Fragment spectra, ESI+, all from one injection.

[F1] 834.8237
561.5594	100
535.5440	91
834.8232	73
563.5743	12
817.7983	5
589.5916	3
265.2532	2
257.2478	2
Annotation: Ion formula probably C54H108NO4+. Likely class: Fatty Acyls. Estimated probability 0.63. Observed at 11.4 min.

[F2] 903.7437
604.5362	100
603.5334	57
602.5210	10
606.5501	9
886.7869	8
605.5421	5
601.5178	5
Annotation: Ion formula probably C57H100NaO6+. Another ion of the same compound would help confirm this. Observed at 11.4 min.

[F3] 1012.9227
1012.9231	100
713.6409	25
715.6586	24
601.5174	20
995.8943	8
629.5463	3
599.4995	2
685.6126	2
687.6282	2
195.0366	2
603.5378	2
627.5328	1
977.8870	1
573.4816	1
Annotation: Ion formula C65H122NO6+; adduct and structure open. Likely class: Glycerolipids. Estimated probability 1.00. Observed at 11.4 min.

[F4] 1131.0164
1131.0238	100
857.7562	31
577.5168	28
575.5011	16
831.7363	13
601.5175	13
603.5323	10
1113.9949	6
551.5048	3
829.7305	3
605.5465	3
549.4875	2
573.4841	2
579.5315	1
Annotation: Precursor loses NH3 to 1113.9949. Ion formula C71H136NO8+; adduct and structure open. Observed at 11.4 min.

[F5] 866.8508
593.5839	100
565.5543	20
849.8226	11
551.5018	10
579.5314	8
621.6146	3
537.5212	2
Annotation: Ion formula probably C55H112NO5+. A better scan would help confirm this. Observed at 11.5 min.

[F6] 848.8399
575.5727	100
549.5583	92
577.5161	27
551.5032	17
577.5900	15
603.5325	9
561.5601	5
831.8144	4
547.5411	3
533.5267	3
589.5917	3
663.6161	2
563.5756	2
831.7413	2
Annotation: Ion formula probably C55H110NO4+. Observed at 11.5 min.

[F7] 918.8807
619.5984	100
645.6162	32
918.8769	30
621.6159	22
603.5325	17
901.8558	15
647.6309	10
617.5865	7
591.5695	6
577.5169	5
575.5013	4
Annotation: Precursor loses NH3 to 901.8558. Ion formula C59H116NO5+; adduct and structure open. Observed at 11.5 min.

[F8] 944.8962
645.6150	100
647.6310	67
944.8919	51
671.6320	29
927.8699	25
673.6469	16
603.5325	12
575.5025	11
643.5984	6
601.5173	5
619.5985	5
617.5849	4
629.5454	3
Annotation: No formula scored well. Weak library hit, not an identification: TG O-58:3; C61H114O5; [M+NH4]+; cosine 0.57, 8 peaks. Observed at 11.6 min.

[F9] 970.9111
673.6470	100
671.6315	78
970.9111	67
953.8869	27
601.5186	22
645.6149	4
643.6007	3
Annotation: Precursor loses NH3 to 953.8869. No formula scored well. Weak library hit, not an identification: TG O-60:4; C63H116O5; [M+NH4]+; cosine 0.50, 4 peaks. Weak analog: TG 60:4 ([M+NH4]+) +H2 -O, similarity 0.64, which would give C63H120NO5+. Observed at 11.6 min.

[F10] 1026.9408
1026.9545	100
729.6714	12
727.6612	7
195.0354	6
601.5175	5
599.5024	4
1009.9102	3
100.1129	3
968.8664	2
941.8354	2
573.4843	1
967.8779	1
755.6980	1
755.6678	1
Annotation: Ion formula probably C66H124NO6+. A better scan would help confirm this. Observed at 11.6 min.

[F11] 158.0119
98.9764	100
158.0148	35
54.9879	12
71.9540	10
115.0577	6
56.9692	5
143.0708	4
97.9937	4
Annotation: Reads as inorganic or metal-containing ion. Estimated probability 0.80. Observed at 11.7 min.

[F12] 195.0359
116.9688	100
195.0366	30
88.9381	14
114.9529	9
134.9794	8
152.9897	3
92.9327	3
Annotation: Reads as inorganic or metal-containing ion. Estimated probability 0.80. Observed at 11.7 min.

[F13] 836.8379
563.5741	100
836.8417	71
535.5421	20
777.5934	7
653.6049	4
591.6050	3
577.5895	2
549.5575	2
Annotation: Ion formula probably C54H110NO4+. Estimated probability 0.60. Observed at 11.7 min.

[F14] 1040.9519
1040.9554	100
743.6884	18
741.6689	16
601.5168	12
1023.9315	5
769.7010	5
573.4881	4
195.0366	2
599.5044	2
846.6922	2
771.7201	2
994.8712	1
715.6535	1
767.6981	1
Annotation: Precursor loses NH3 to 1023.9315. Ion formula probably C67H126NO6+. Likely class: Glycerolipids. Estimated probability 0.90. Observed at 11.7 min.

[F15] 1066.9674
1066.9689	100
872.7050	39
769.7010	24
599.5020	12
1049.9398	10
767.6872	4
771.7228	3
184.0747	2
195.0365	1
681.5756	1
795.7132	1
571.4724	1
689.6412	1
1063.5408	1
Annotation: Ion formula probably C69H128NO6+. Observed at 11.8 min.

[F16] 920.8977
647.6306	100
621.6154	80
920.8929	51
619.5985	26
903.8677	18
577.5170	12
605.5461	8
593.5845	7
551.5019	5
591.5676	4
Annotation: No formula scored well. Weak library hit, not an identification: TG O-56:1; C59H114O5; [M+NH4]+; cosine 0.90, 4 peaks. Observed at 11.8 min.

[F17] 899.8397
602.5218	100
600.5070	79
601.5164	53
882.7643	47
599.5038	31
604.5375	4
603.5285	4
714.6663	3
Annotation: Ion formula C57H112NaO5+; adduct and structure open. Another ion of the same compound would help confirm this. Observed at 11.8 min.

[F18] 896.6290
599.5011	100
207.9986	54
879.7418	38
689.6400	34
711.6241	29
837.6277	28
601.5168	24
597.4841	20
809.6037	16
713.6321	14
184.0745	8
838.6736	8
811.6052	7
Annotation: Tentatively the lipid PS 42:1 (C48H92NO10P, [M+Na]+). Estimated probability 0.59. Observed at 12.0 min.

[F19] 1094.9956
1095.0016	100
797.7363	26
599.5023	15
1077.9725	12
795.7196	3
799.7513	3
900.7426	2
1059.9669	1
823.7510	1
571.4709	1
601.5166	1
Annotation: Precursor loses NH3 to 1077.9725. Ion formula probably C71H132NO6+. Observed at 12.1 min.

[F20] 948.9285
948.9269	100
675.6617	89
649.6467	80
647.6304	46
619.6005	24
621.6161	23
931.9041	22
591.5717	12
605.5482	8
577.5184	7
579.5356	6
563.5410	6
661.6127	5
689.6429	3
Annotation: Precursor loses NH3 to 931.9041. No formula scored well. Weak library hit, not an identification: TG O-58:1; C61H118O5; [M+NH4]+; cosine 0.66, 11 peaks. Observed at 12.1 min.

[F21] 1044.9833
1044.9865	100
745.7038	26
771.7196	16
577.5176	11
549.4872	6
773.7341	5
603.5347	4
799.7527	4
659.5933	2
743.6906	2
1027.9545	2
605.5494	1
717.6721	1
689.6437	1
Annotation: Ion formula C67H130NO6+; adduct and structure open. Observed at 12.3 min.

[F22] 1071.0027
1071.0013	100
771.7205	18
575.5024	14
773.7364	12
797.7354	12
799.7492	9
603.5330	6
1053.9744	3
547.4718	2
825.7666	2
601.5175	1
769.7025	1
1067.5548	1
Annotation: Ion formula probably C69H132NO6+. Observed at 12.4 min.

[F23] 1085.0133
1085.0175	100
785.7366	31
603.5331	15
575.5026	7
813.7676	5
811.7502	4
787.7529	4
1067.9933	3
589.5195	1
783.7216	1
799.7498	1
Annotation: Ion formula probably C70H134NO6+. Observed at 12.5 min.

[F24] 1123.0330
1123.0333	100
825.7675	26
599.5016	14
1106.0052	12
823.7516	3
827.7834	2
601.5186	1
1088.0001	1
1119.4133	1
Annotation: Ion formula probably C73H136NO6+. Observed at 12.5 min.

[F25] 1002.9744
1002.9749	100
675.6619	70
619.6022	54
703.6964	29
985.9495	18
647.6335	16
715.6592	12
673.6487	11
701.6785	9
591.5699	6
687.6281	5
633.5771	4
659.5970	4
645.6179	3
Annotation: Precursor loses NH3 to 985.9495. Ion formula C65H128NO5+; adduct and structure open. Likely class: Glycerolipids. Estimated probability 0.93. Observed at 12.5 min.

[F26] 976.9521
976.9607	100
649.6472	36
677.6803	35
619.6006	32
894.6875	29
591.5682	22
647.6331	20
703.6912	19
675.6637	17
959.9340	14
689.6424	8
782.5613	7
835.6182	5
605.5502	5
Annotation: Precursor loses NH3 to 959.9340. Ion formula probably C63H126NO5+. Observed at 12.6 min.

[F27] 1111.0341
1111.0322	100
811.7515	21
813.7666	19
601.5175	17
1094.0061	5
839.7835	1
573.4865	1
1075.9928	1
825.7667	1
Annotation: Ion formula probably C72H136NO6+. Observed at 12.6 min.

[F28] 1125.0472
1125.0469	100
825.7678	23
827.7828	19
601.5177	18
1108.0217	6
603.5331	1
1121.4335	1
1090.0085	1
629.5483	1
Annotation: Precursor loses NH3 to 1108.0217. Ion formula probably C73H138NO6+. Observed at 12.8 min.

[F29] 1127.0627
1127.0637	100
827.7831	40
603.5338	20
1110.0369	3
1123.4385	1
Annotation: Ion formula probably C73H140NO6+. Observed at 13.1 min.

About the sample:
Source: Mus musculus
Genotype: wild type
Material: sciatic nerve
Time: 36 weeks of age
Treatment: high-fat diet (54% kcal lard)
Strain: BKS (C57BLKS/J)
Method: QTOF positive mode
Data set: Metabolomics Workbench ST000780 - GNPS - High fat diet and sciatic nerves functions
